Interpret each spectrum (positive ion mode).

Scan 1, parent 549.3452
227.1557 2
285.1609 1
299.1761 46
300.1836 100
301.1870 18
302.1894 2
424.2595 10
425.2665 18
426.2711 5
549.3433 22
Likely formula C32H44N4O4 ([M+H]+, ion C32H45N4O4+). Class: Tetrapyrroles and derivatives. A better scan would help confirm this. (p = 0.89). It comes off at 3.7 min.
Peaks: 549.3433 precursor; 300.1836 C18H24N2O2+•; 299.1761 C18H23N2O2+

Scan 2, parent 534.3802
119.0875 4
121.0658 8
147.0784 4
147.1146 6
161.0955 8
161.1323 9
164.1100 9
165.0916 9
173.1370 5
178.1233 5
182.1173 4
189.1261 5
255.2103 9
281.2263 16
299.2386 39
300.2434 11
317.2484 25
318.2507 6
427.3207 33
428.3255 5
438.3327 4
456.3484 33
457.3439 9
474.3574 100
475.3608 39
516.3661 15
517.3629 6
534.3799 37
Ion formula C31H52NO6+; adduct and structure open. A better scan would help confirm this. It comes off at 3.8 min.

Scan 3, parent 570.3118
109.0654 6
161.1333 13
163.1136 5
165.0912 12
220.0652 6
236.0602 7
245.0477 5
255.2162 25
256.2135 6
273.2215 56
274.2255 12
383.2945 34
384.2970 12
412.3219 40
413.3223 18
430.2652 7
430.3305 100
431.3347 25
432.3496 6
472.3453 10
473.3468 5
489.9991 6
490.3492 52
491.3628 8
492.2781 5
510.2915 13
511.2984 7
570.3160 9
Likely formula C29H47NO8S ([M+H]+, ion C29H48NO8S+). Class: Steroids and steroid derivatives. A better scan would help confirm this. (p = 0.88). It comes off at 3.8 min.
Peaks: 570.3160 precursor; 510.2915 C27H44NO6S+ (loss of C2H4O2); 472.3453 C29H46NO4+ (loss of H2O4S); 432.3496 C27H46NO3+; 430.2652 C22H40NO5S+; 255.2162 C16H31S+; 236.0602 C8H14NO5S+; 220.0652 C8H14NO4S+; 165.0912 C10H13O2+; 163.1136 C11H15O+; 161.1333 C12H17+; 109.0654 C7H9O+

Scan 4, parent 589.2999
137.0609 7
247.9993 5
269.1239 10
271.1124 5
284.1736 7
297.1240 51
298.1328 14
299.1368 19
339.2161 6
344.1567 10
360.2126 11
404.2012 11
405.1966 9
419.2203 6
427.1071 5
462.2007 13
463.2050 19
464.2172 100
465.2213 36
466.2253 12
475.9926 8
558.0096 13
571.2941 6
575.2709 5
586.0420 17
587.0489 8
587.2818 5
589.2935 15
Likely formula C31H42N4O6 ([M+Na]+, ion C31H42N4NaO6+). A better scan would help confirm this. (p = 0.71). It comes off at 3.9 min.
Possible structures for C31H42N4O6 [M+Na]+ (probability): 0.08 CC1CN(C(C)CO)C(=O)c2cc(NC(=O)NC3CCCCC3)ccc2OC1CN(C)Cc1ccc2c(c1)OCO2; 0.06 CC1CN(C(C)CO)C(=O)c2cccc(NC(=O)NC3CCCCC3)c2OC1CN(C)Cc1ccc(C(=O)O)cc1; 0.86 something else
Peaks: 571.2941 C31H40N4NaO5+ (loss of H2O); 464.2172 C24H31N3NaO5+; 462.2007 C24H29N3NaO5+; 360.2126 C14H31N3NaO6+; 299.1368 C12H19N4O5+; 298.1328 C18H17N3Na+; 269.1239 C9H18N4NaO4+; 137.0609 C8H9O2+

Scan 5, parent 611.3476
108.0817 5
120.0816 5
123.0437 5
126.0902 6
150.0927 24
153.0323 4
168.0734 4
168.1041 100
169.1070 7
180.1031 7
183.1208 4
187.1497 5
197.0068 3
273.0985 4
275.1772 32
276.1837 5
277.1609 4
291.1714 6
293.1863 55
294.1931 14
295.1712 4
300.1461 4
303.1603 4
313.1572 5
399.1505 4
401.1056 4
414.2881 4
Likely formula C33H46N4O7 ([M+H]+, ion C33H47N4O7+). Class: Tetrapyrroles and derivatives. (p = 0.82). It comes off at 4.0 min.
Peaks: 313.1572 C18H21N2O3+; 300.1461 C14H22NO6+; 294.1931 C13H28NO6+; 291.1714 C16H23N2O3+; 276.1837 C13H26NO5+; 275.1772 C16H23N2O2+; 187.1497 C14H19+; 180.1031 C10H14NO2+; 150.0927 C9H12NO+; 120.0816 C8H10N+; 108.0817 C7H10N+

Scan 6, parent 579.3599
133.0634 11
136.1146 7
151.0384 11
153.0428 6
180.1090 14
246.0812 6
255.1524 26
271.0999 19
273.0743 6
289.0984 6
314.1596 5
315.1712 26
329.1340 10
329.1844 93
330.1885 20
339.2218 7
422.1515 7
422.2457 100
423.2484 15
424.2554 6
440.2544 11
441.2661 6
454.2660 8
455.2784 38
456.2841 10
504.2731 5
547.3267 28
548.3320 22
Likely formula C33H46N4O5 ([M+H]+, ion C33H47N4O5+). (p = 0.70). It comes off at 4.0 min.
Peaks: 441.2661 C27H37O5+; 422.2457 C25H32N3O3+; 329.1844 C14H25N4O5+; 315.1712 C18H23N2O3+; 289.0984 C18H13N2O2+; 255.1524 C16H19N2O+; 151.0384 C6H5N3O2+•; 133.0634 C7H7N3+•

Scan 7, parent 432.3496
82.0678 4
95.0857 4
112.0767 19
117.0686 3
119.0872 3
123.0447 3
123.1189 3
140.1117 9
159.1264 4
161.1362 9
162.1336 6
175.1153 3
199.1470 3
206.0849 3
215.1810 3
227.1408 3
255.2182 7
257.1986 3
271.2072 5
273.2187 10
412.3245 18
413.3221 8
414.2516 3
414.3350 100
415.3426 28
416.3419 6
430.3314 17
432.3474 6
Ion formula C27H46NO3+; adduct and structure open. A better scan would help confirm this. It comes off at 4.0 min.

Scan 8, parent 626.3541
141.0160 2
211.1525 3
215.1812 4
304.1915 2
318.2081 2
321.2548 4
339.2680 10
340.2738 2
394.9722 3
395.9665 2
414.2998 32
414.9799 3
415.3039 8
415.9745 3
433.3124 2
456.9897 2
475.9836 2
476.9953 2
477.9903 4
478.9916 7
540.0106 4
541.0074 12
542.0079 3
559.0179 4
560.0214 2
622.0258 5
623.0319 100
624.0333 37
Ion formula C32H52NO11+; adduct and structure open. Some main peaks are unassigned, so the spectrum may be mixed. It comes off at 4.1 min.

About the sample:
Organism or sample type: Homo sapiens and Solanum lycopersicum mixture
Instrument: maXis
Study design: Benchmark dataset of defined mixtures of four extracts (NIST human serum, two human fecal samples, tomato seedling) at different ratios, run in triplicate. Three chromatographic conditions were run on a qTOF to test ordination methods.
Sample metadata: serum percent: 75; extract: 70/30 methanol/water, SPE Oasis HLB; material: mixture of human serum (NIST SRM 1950), human fecal extracts and tomato seedling extract
Title: Gradient benchmark dataset for ordination methods (q-TOF data only)
Repository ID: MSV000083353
